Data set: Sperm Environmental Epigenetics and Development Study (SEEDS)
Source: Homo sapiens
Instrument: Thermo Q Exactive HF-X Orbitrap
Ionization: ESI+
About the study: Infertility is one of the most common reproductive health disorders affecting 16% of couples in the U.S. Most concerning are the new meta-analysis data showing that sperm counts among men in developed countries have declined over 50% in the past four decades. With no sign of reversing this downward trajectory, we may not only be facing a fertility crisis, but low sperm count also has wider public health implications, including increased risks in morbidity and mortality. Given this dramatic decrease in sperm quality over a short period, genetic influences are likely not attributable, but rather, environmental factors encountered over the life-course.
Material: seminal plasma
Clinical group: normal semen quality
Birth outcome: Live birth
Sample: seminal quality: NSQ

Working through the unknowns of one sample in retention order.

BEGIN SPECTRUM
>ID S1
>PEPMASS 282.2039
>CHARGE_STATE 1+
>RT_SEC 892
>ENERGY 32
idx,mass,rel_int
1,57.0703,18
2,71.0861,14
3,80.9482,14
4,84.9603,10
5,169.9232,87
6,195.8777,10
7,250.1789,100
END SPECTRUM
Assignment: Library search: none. Formula: undetermined. Precursor loses CH4O to 250.1789. By mass alone: 71.0861 C5H11+, 57.0703 C4H9+.

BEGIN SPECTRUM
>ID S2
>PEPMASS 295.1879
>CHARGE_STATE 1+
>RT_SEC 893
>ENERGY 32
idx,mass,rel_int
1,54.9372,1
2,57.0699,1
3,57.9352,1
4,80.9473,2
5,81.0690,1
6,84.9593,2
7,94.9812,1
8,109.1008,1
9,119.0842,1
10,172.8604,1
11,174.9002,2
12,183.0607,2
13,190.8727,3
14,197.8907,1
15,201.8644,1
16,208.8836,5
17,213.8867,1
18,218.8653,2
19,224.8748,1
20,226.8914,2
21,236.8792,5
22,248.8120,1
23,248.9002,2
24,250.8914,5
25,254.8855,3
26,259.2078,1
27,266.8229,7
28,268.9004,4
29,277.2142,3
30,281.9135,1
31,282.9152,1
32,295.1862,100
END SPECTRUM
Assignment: Likely inorganic or metal-containing ion.

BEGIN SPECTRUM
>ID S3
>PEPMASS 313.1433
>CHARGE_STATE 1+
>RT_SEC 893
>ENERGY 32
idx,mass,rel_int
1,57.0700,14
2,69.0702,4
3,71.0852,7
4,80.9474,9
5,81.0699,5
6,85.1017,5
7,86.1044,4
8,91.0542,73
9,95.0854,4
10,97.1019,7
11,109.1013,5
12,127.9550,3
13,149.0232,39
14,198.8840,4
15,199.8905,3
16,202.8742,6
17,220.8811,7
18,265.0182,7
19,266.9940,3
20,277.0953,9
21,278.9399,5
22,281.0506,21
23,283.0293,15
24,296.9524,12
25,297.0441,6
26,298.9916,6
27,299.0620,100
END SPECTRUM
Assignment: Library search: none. Formula: undetermined. By mass alone: 91.0542 C7H7+, 71.0852 C5H11+, 57.0700 C4H9+. The spectrum may be mixed.

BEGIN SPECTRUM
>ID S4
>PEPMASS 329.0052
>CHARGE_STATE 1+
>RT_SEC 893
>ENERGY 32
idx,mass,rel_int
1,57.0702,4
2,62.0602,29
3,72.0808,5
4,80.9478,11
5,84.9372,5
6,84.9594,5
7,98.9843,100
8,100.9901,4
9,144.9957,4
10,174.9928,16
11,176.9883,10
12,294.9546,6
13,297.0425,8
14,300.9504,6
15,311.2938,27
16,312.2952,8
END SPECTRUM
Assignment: Likely inorganic or metal-containing ion. This scan alone may not settle the call.

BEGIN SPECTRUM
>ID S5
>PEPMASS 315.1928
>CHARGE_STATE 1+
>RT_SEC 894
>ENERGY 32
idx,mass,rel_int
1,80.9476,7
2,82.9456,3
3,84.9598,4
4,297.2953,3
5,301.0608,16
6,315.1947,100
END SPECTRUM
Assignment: Tentative composition C18H28NaO3+. Another ion of the same compound would help confirm this.

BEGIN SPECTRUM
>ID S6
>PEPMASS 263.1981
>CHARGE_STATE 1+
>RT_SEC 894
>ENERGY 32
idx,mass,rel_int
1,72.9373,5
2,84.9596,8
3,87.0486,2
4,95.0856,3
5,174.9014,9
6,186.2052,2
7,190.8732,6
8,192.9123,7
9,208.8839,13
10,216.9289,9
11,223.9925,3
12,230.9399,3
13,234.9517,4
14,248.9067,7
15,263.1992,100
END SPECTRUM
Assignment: Likely inorganic or metal-containing ion.

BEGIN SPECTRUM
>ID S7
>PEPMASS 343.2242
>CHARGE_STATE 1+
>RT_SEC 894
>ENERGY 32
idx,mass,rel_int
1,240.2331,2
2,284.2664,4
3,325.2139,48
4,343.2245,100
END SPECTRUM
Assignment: Tentative composition C20H32NaO3+.
Ranked candidates for C20H32O3 [M+Na]+: 4% Isonerylgeraniol-18-oic acid, CC(C)=CCCC(=CCCC(C)=CCCC(C)=CCO)C(=O)O | 4% CC(C)=CCCC(=CCCC(C=O)=CCCC(C)=CCO)CO | 3% omega-hydroxygeranylgeranic acid, CC(=CCCC(C)=CCCC(C)=CCCC(C)=CC(=O)O)CO | 89% none of these

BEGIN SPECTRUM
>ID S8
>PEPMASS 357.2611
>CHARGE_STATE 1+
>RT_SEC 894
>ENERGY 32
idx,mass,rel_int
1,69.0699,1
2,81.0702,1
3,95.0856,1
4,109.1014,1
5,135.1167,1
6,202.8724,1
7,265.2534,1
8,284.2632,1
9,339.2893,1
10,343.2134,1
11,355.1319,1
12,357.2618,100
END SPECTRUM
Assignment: Ion formula C18H38NaO5+; adduct and structure open. Class: Organooxygen compounds. Another ion of the same compound would help confirm this.

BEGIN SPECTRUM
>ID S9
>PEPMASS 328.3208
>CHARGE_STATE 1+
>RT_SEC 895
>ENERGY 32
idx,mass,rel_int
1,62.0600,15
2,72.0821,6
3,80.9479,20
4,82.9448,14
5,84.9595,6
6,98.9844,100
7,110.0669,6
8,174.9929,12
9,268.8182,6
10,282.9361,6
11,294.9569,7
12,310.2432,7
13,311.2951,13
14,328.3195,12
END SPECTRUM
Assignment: Tentative composition C20H42NO2+. Much of the strong signal is not assigned to this ion.

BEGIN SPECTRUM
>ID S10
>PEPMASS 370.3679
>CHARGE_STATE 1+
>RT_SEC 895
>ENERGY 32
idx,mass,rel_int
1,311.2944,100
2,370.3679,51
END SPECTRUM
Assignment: [M]+ of C23H48NO2; probably Choline stearate, CCCCCCCCCCCCCCCCCC(=O)OCC[N+](C)(C)C or a near isomer. Class: Organonitrogen compounds.
Ranked candidates for C23H48NO2 [M]+: 79% Choline stearate, CCCCCCCCCCCCCCCCCC(=O)OCC[N+](C)(C)C | 21% none of these

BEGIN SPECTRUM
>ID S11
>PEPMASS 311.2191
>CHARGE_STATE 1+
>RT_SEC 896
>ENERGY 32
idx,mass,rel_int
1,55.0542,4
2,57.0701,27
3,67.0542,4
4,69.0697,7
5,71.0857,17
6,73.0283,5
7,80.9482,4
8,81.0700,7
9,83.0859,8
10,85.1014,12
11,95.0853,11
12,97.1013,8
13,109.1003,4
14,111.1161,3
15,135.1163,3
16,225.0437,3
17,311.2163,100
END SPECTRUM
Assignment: Peaks explained: 85.1014 C6H13+, 71.0857 C5H11+, 57.0701 C4H9+. Tentative composition C16H32NaO4+. Class: Glycerolipids. The spectrum may be mixed.

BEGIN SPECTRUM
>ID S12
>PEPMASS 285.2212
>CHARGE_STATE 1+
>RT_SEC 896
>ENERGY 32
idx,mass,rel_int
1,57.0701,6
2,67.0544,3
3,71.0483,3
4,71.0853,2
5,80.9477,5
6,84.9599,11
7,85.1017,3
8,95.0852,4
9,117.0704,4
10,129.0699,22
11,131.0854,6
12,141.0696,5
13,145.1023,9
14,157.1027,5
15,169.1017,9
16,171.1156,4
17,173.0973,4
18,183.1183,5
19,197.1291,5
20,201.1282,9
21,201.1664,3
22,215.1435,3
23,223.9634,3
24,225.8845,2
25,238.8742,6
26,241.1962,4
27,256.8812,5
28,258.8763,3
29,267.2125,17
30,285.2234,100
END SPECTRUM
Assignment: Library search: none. Formula: undetermined. By mass alone: 169.1017 C13H13+, 141.0696 C11H9+, 131.0854 C10H11+, 129.0699 C10H9+, 57.0701 C4H9+.

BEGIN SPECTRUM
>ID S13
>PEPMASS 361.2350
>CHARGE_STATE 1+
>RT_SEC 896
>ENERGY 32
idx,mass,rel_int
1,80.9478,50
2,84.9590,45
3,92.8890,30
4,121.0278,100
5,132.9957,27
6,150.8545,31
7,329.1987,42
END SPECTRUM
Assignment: Ion formula C20H34NaO4+; adduct and structure open. Another ion of the same compound would help confirm this.

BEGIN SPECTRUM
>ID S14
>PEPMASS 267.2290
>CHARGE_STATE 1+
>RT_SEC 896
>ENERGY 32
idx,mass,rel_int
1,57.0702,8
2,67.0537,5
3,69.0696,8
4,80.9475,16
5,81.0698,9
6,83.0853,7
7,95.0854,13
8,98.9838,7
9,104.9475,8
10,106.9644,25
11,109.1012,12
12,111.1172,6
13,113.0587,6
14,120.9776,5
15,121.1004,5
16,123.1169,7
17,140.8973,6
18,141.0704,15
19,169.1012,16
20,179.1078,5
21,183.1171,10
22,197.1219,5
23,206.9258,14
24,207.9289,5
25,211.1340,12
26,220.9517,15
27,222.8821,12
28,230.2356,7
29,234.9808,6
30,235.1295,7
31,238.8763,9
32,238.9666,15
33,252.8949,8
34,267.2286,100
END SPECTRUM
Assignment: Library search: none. Formula: undetermined. By mass alone: 67.0537 C5H7+, 57.0702 C4H9+. The spectrum may be mixed.

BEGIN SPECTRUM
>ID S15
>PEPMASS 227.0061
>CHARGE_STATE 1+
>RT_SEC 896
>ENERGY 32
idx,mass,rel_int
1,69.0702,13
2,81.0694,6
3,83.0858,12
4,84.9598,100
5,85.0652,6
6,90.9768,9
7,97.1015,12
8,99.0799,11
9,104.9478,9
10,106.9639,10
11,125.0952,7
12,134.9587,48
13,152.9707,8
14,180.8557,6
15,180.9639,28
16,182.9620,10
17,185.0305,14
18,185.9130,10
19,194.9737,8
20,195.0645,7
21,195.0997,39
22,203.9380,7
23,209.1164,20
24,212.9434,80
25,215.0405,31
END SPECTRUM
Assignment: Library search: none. Formula: undetermined. The spectrum may be mixed.

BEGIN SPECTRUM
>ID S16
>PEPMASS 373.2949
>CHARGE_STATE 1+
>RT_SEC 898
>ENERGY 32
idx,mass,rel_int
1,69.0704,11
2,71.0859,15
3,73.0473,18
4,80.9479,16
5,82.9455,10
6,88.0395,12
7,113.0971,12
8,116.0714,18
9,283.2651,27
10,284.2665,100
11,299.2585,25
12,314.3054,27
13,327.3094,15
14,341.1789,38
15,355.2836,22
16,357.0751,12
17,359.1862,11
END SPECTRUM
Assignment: Tentative composition C21H41O5+. This scan alone may not settle the call.
